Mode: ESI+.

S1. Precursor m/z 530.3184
86.097,100 = C5H12N+
229.118,21 = C10H17N2O4+
143.118,20 = C7H15N2O+
201.124,14 = C9H17N2O3+
171.113,13 = C8H15N2O2+
286.140,13 = C12H20N3O5+
215.139,11 = C10H19N2O3+
300.155,11 = C13H22N3O5+
104.107,10 = C5H14NO+
243.134,10 = C11H19N2O4+
183.113,8 = C9H15N2O2+
129.102,8 = C6H13N2O+
132.102,8 = C6H14NO2+
157.134,8 = C8H17N2O+
173.129,7 = C8H17N2O2+
120.081,7 = C8H10N+
187.108,6 = C8H15N2O3+
187.072,6 = C7H11N2O4+
199.180,5 = C11H23N2O+
185.129,5 = C9H17N2O2+
84.045,5 = C4H6NO+
102.055,5 = C4H8NO2+
197.129,5 = C10H17N2O2+
284.197,4 = C14H26N3O3+
371.228,4 = C17H31N4O5+
84.081,4 = C5H10N+
215.104,4 = C9H15N2O4+
399.223,4
Identity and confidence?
C24H44N5O8+; most likely C24H43N5O8 as [M+H]+. No structure assigned. Confidence 0.81. Retention time: 290 s.

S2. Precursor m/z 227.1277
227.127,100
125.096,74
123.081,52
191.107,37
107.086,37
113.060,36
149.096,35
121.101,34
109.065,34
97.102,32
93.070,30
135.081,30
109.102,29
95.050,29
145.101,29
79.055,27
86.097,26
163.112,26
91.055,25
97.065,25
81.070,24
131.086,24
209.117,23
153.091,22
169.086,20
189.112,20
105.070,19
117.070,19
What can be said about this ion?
Losses from the precursor: H2O to 209.117, 2 H2O to 191.107, CH2O2 + H2O to 163.112, C6H10O4 to 81.070. Low-mass fragments fit 163.112 C11H15O+, 149.096 C10H13O+, 135.081 C9H11O+, 125.096 C8H13O+, 113.060 C6H9O2+, 109.102 C8H13+, 109.065 C7H9O+, 107.086 C8H11+, 105.070 C8H9+, 97.102 C7H13+, 97.065 C6H9O+, 95.050 C6H7O+, 93.070 C7H9+, 91.055 C7H7+, 86.097 C5H12N+, 81.070 C6H9+. Often a marker: 91.055 (benzyl or tropylium), 86.097 (leucine or isoleucine immonium); isomers are possible. Retention time: 295 s.

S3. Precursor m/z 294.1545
87.045,100 = C4H7O2+
105.055,32 = C4H9O3+
155.070,31 = C8H11O3+
173.081,29 = C8H13O4+
191.091,23 = C8H15O5+
259.117,6 = C12H19O6+ loss of H2O + NH3
277.128,2
234.157,2
131.070,1
Which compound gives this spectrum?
Tentatively 3R-[3R-(3R-Hydroxybutyryloxy)-butyryloxy)buteric acid, CC(O)CC(=O)OC(C)CC(=O)OC(C)CC(=O)O (C12H20O7, [M+NH4]+). Confidence 0.70. Retention time: 292 s.
Chance of each structure for C12H20O7 [M+NH4]+: 3R-[3R-(3R-Hydroxybutyryloxy)-butyryloxy)buteric acid, CC(O)CC(=O)OC(C)CC(=O)OC(C)CC(=O)O, p=0.70 | something else, p=0.30

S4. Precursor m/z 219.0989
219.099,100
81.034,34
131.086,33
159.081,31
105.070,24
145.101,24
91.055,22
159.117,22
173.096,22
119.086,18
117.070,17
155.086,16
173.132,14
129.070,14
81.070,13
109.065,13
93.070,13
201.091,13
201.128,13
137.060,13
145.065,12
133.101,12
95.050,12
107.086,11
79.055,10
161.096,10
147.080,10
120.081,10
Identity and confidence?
Low-mass fragments fit 137.060 C8H9O2+, 119.086 C9H11+, 109.065 C7H9O+, 107.086 C8H11+, 105.070 C8H9+, 95.050 C6H7O+, 93.070 C7H9+, 91.055 C7H7+, 81.070 C6H9+. Often a marker: 91.055 (benzyl or tropylium); isomers are possible. Retention time: 291 s.

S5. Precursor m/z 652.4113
89.060,100 = C4H9O2+
133.086,61
86.097,25
87.045,15 = C4H7O2+
177.112,13 = C8H17O4+
104.107,10
120.081,10
136.076,6
131.071,5 = C6H11O3+
84.081,4
84.045,4
132.102,4
635.381,3
129.102,3
102.055,3
215.139,3
201.124,2
243.134,2
116.071,2
197.129,2
175.097,2
143.118,2
169.134,2
221.140,2
117.091,2
183.149,2
130.050,2
166.086,2
What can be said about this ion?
Best ion formula, uncertain: C28H62NO15+. Likely class: Organooxygen compounds. Confidence 0.90. Retention time: 282 s.

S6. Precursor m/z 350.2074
157.134,100 = C8H17N2O+
86.097,96 = C5H12N+
120.081,49 = C8H10N+
185.128,23 = C9H17N2O2+
166.086,21 = C9H12NO2+
191.118,11 = C11H15N2O+
219.113,4
279.171,3
132.102,3
203.139,2
350.204,1 = C18H28N3O4+ precursor
84.045,1
84.081,1
Identity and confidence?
[M+H]+ of C18H27N3O4; probably Ile-Ala-Phe, CCC(C)C(N)C(=O)NC(C)C(=O)NC(Cc1ccccc1)C(=O)O or a near isomer. Likely class: Polypeptides. Confidence 0.72. Retention time: 281 s.
Chance of each structure for C18H27N3O4 [M+H]+: Ile-Ala-Phe, CCC(C)C(N)C(=O)NC(C)C(=O)NC(Cc1ccccc1)C(=O)O, p=0.72 | Leu-Ala-Phe, CC(C)CC(N)C(=O)NC(C)C(=O)NC(Cc1ccccc1)C(=O)O, p=0.06 | something else, p=0.22

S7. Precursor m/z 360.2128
86.097,100 = C5H12N+
201.123,75 = C9H17N2O3+
229.118,30 = C10H17N2O4+
183.113,19 = C9H15N2O2+
247.129,14 = C10H19N2O5+
132.102,13 = C6H14NO2+
120.081,11 = C8H10N+
213.123,11 = C10H17N2O3+
217.133,8 = C13H17N2O+
307.154,7
156.102,6 = C8H14NO2+
141.102,6 = C7H13N2O+
245.129,5 = C14H17N2O2+
116.071,4
88.040,4
143.118,4
84.081,3
157.134,3
87.100,3
129.102,3
166.086,3
144.122,3
212.091,2
187.108,2
104.107,2
265.143,2
200.140,2
155.118,2
What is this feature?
[M+H]+ of C16H29N3O6; a weak lead is Leu-Asp-Ile, CCC(C)C(NC(=O)C(CC(=O)O)NC(=O)C(N)CC(C)C)C(=O)O or something close to it. Confidence 0.51. Retention time: 252 s.
Chance of each structure for C16H29N3O6 [M+H]+: Ile-Asp-Ile, CCC(C)C(N)C(=O)NC(CC(=O)O)C(=O)NC(C(=O)O)C(C)CC, p=0.13 | Leu-Asp-Ile, CCC(C)C(NC(=O)C(CC(=O)O)NC(=O)C(N)CC(C)C)C(=O)O, p=0.08 | Ile-Asp-Leu, CCC(C)C(N)C(=O)NC(CC(=O)O)C(=O)NC(CC(C)C)C(=O)O, p=0.06 | Leu-Asp-Leu, CC(C)CC(N)C(=O)NC(CC(=O)O)C(=O)NC(CC(C)C)C(=O)O, p=0.06 | something else, p=0.67

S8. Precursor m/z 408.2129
120.081,100 = C8H10N+
215.139,98 = C10H19N2O3+
86.097,94 = C5H12N+
166.086,81 = C9H12NO2+
197.128,55 = C10H17N2O2+
129.066,28 = C5H9N2O2+
84.045,23 = C4H6NO+
102.055,15 = C4H8NO2+
243.134,13 = C11H19N2O4+
170.117,13 = C9H16NO2+
132.102,13 = C6H14NO2+
225.123,12 = C11H17N2O3+
231.113,11 = C13H15N2O2+
249.124,10 = C13H17N2O3+
199.180,6 = C11H23N2O+
84.081,6 = C5H10N+
129.102,5 = C6H13N2O+
116.071,5 = C5H10NO2+
186.091,4
130.050,4
183.113,3
279.170,3
169.133,3
148.060,3
87.100,3
141.066,3
136.076,2
104.107,2
Which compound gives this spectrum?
[M+H]+ of C20H29N3O6; a weak lead is Glu-Ile-Phe, CCC(C)C(NC(=O)C(N)CCC(=O)O)C(=O)NC(Cc1ccccc1)C(=O)O or something close to it. Likely class: Polypeptides. Confidence 0.53. Retention time: 259 s.
Chance of each structure for C20H29N3O6 [M+H]+: Glu-Leu-Phe, CC(C)CC(NC(=O)C(N)CCC(=O)O)C(=O)NC(Cc1ccccc1)C(=O)O, p=0.30 | Glu-Ile-Phe, CCC(C)C(NC(=O)C(N)CCC(=O)O)C(=O)NC(Cc1ccccc1)C(=O)O, p=0.28 | something else, p=0.42

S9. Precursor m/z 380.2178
187.144,100 = C9H19N2O2+
86.097,42 = C5H12N+
221.129,28 = C12H17N2O2+
120.081,27 = C8H10N+
215.139,20 = C10H19N2O3+
101.071,18 = C4H9N2O+
166.086,8 = C9H12NO2+
143.118,8 = C7H15N2O+
176.107,7 = C11H14NO+
249.124,6 = C13H17N2O3+
142.123,6 = C8H16NO+
84.045,6 = C4H6NO+
132.102,5 = C6H14NO2+
84.081,3
279.171,3
267.134,2
169.134,2
102.055,2
129.102,2
79.055,2
221.080,2
177.102,2
152.107,2
380.212,2
158.096,2
116.071,2
91.055,2
107.086,1
What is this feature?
C19H30N3O5+; most likely C19H29N3O5 as [M+H]+. No structure assigned. Likely class: Polypeptides. Confidence 0.98. Retention time: 276 s.
Chance of each structure for C19H29N3O5 [M+H]+: Thr-Phe-Ile, CCC(C)C(NC(=O)C(Cc1ccccc1)NC(=O)C(N)C(C)O)C(=O)O, p=0.16 | Thr-Phe-Leu, CC(C)CC(NC(=O)C(Cc1ccccc1)NC(=O)C(N)C(C)O)C(=O)O, p=0.05 | something else, p=0.79

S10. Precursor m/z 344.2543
86.097,100 = C5H12N+
185.165,93 = C10H21N2O+
213.160,35 = C11H21N2O2+
231.170,6 = C11H23N2O3+
245.186,5 = C12H25N2O3+ loss of C5H9NO
132.102,5 = C6H14NO2+
157.134,3
129.102,3
84.081,3
263.140,2
199.181,2
84.045,1
109.065,1
89.060,1
120.081,1
128.144,1
93.071,1
What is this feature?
[M+H]+ of C17H33N3O4; a weak lead is Val-Leu-Ile, CCC(C)C(NC(=O)C(CC(C)C)NC(=O)C(N)C(C)C)C(=O)O or something close to it. Likely class: Polypeptides. Confidence 0.51. Retention time: 274 s.

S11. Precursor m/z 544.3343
86.097,100 = C5H12N+
199.181,18 = C11H23N2O+
171.113,17 = C8H15N2O2+
143.118,17 = C7H15N2O+
215.139,16 = C10H19N2O3+
157.134,15 = C8H17N2O+
243.134,14 = C11H19N2O4+
104.107,14 = C5H14NO+
300.155,14 = C13H22N3O5+
132.102,13 = C6H14NO2+
185.129,12 = C9H17N2O2+
227.175,10 = C12H23N2O2+
229.118,9 = C10H17N2O4+
201.124,9 = C9H17N2O3+
314.170,8
342.202,8 = C16H28N3O5+
201.087,7 = C8H13N2O4+
102.055,6 = C4H8NO2+
197.129,6 = C10H17N2O2+
84.045,5 = C4H6NO+
187.071,5 = C7H11N2O4+
413.239,5 = C19H33N4O6+
120.081,5 = C8H10N+
159.077,4 = C6H11N2O3+
185.165,4 = C10H21N2O+
183.113,4 = C9H15N2O2+
173.092,4
129.102,3
What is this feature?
C25H46N5O8+; most likely C25H45N5O8 as [M+H]+. No structure assigned. Confidence 0.82. Retention time: 287 s.

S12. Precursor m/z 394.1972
201.124,100 = C9H17N2O3+
86.097,58 = C5H12N+
120.081,48 = C8H10N+
166.086,16 = C9H12NO2+
229.118,12 = C10H17N2O4+
156.102,11 = C8H14NO2+
141.102,10 = C7H13N2O+
183.113,10 = C9H15N2O2+
235.108,7 = C12H15N2O3+
200.139,7 = C9H18N3O2+
88.040,5 = C3H6NO2+
217.097,5 = C12H13N2O2+
263.102,5 = C13H15N2O4+
132.102,5 = C6H14NO2+
155.118,3
87.100,3
121.084,3
84.081,3
247.129,3
129.102,2
84.045,2
133.061,2
116.071,2
184.097,2
98.024,2
143.118,2
104.107,2
156.121,1
Which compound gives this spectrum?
[M+H]+ of C19H27N3O6; a weak lead is Asp-Ile-Phe, CCC(C)C(NC(=O)C(N)CC(=O)O)C(=O)NC(Cc1ccccc1)C(=O)O or something close to it. Likely class: Polypeptides. Confidence 0.50. Retention time: 276 s.
Chance of each structure for C19H27N3O6 [M+H]+: Asp-Ile-Phe, CCC(C)C(NC(=O)C(N)CC(=O)O)C(=O)NC(Cc1ccccc1)C(=O)O, p=0.50 | Asp-Leu-Phe, CC(C)CC(NC(=O)C(N)CC(=O)O)C(=O)NC(Cc1ccccc1)C(=O)O, p=0.07 | something else, p=0.43

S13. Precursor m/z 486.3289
86.097,100 = C5H12N+
185.129,71 = C9H17N2O2+
157.134,61 = C8H17N2O+
298.212,48 = C15H28N3O3+
185.165,27 = C10H21N2O+
213.160,18 = C11H21N2O2+
253.191,12 = C14H25N2O2+
189.123,11 = C8H17N2O3+
397.281,7 = C20H37N4O4+ loss of C3H7NO2
369.287,5 = C19H37N4O3+
129.102,5 = C6H13N2O+
120.081,5 = C8H10N+
104.107,5 = C5H14NO+
284.197,4
302.207,4
199.180,3
227.175,3
84.081,3
132.102,2
171.149,2
256.165,2
229.155,2
171.113,2
199.144,2
143.118,2
84.045,2
173.129,2
239.176,2
Best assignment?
[M+H]+ of C23H43N5O6; a weak lead is CCC(C)C(N)C(=O)NC(C)C(=O)NC(C)C(=O)NC(CC(C)C)C(=O)NC(C(=O)O)C(C)C or something close to it. Confidence 0.51. Retention time: 271 s.

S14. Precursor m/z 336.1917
143.118,100 = C7H15N2O+
120.081,40 = C8H10N+
86.097,36 = C5H12N+
166.086,25 = C9H12NO2+
204.124,15 = C9H18NO4+
75.056,13 = C2H7N2O+
171.113,12 = C8H15N2O2+
136.062,10
148.062,5
177.102,2
132.102,2
205.098,1
Annotation?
[M+H]+ of C17H25N3O4; a weak lead is Gly-Leu-Phe, CC(C)CC(NC(=O)CN)C(=O)NC(Cc1ccccc1)C(=O)O or something close to it. Confidence 0.52. Retention time: 269 s.
Chance of each structure for C17H25N3O4 [M+H]+: Gly-Ile-Phe, CCC(C)C(NC(=O)CN)C(=O)NC(Cc1ccccc1)C(=O)O, p=0.22 | Gly-Leu-Phe, CC(C)CC(NC(=O)CN)C(=O)NC(Cc1ccccc1)C(=O)O, p=0.19 | something else, p=0.59

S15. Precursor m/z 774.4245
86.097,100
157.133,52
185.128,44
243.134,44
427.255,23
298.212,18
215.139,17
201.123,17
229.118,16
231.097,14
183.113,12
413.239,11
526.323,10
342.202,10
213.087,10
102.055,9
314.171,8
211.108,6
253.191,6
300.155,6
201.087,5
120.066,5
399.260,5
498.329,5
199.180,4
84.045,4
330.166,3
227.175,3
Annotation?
Low-mass fragments fit 157.133 C8H17N2O+, 102.055 C4H8NO2+, 86.097 C5H12N+. Often a marker: 86.097 (leucine or isoleucine immonium); isomers are possible. Retention time: 259 s.

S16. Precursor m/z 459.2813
86.097,100 = C5H12N+
187.108,35 = C8H15N2O3+
215.103,22 = C9H15N2O4+
245.186,15 = C12H25N2O3+
229.118,14 = C10H17N2O4+
201.123,14 = C9H17N2O3+
231.170,11 = C11H23N2O3+
185.165,6 = C10H21N2O+
328.186,6 = C15H26N3O5+
120.081,6 = C8H10N+
132.102,4 = C6H14NO2+
169.134,4
197.129,4
183.113,4
116.071,3
263.139,3
217.134,3
128.144,3
127.087,3
142.086,3
169.097,2
245.130,2
213.160,2
84.081,2
247.129,2
129.102,2
84.045,2
87.100,2
What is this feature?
[M+H]+ of C21H38N4O7; a weak lead is CCC(C)C(N)C(=O)NC(CC(C)C)C(=O)NC(CC(=O)O)C(=O)NC(C(=O)O)C(C)C or something close to it. Likely class: Polypeptides. Confidence 0.52. Retention time: 273 s.

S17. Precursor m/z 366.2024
207.113,100 = C11H15N2O2+
120.081,47 = C8H10N+
173.129,35 = C8H17N2O2+
86.097,32 = C5H12N+
162.091,15 = C10H12NO+
87.056,14 = C3H7N2O+
235.108,13 = C12H15N2O3+
144.081,6 = C10H10N+
253.152,6
132.102,6 = C6H14NO2+
201.124,5 = C9H17N2O3+
166.086,4 = C9H12NO2+
84.081,4
279.170,3
84.045,3
129.102,3
128.107,3
154.084,2
102.055,2
116.071,1
253.119,1
87.100,1
130.050,1
104.107,1
136.076,1
91.055,1
90.056,1
93.070,1
What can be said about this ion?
C18H28N3O5+; most likely C18H27N3O5 as [M+H]+. No structure assigned. Confidence 0.97. Retention time: 271 s.
Chance of each structure for C18H27N3O5 [M+H]+: Ser-Phe-Leu, CC(C)CC(NC(=O)C(Cc1ccccc1)NC(=O)C(N)CO)C(=O)O, p=0.20 | Ser-Phe-Ile, CCC(C)C(NC(=O)C(Cc1ccccc1)NC(=O)C(N)CO)C(=O)O, p=0.14 | something else, p=0.66

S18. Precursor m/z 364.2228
171.149,100 = C9H19N2O+
199.144,33 = C10H19N2O2+
120.081,12 = C8H10N+
166.086,11 = C9H12NO2+
265.154,6 = C14H21N2O3+ loss of C5H9NO
86.097,3
Annotation?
[M+H]+ of C19H29N3O4; probably Val-Val-Phe, CC(C)C(N)C(=O)NC(C(=O)NC(Cc1ccccc1)C(=O)O)C(C)C or a near isomer. Likely class: Polypeptides. Confidence 0.75. Retention time: 253 s.
Chance of each structure for C19H29N3O4 [M+H]+: Val-Val-Phe, CC(C)C(N)C(=O)NC(C(=O)NC(Cc1ccccc1)C(=O)O)C(C)C, p=0.75 | something else, p=0.25

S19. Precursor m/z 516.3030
86.097,100 = C5H12N+
157.134,18 = C8H17N2O+
185.165,16 = C10H21N2O+
201.123,16 = C9H17N2O3+
229.118,15 = C10H17N2O4+
185.129,14 = C9H17N2O2+
129.102,11 = C6H13N2O+
104.107,11 = C5H14NO+
132.102,11 = C6H14NO2+
213.160,10 = C11H21N2O2+
286.139,9
143.118,9 = C7H15N2O+
215.139,7 = C10H19N2O3+
171.113,7 = C8H15N2O2+
102.055,6 = C4H8NO2+
183.113,6 = C9H15N2O2+
201.087,6 = C8H13N2O4+
199.181,6 = C11H23N2O+
84.045,6 = C4H6NO+
173.129,6 = C8H17N2O2+
84.081,5 = C5H10N+
227.175,5 = C12H23N2O2+
120.081,5 = C8H10N+
136.076,5 = C8H10NO+
342.202,5 = C16H28N3O5+
173.092,5 = C7H13N2O3+
187.144,4 = C9H19N2O2+
284.197,4 = C14H26N3O3+
What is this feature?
C23H42N5O8+; most likely C23H41N5O8 as [M+H]+. No structure assigned. Confidence 0.72. Retention time: 253 s.

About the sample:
Source given for the study: environmental samples
Instrument: Q Exactive
Material: seawater dissolved organic matter
Setting: sea foam
Extract: PPL solid-phase extraction
Method: positive mode
Data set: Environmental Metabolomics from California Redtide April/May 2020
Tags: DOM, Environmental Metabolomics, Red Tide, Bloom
